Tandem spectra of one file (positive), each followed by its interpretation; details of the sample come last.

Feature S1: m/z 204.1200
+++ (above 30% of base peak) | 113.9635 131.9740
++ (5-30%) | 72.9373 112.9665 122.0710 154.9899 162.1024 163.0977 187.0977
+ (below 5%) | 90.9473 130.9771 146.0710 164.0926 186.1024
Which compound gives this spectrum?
Unassigned. RT = 13.9 min

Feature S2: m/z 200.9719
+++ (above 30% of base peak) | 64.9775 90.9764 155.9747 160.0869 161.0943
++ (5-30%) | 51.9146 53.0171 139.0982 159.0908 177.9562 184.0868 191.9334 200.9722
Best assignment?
Reads as inorganic or metal-containing ion. RT = 13.9 min

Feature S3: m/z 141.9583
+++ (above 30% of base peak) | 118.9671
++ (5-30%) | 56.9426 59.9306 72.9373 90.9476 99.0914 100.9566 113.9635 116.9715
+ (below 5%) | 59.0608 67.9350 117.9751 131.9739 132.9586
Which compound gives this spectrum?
Reads as inorganic or metal-containing ion. RT = 13.9 min

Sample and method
Mass spectrometer: Q Exactive
Run type: blank
Dataset: ABX 3D Mouse Plates 22-28
MassIVE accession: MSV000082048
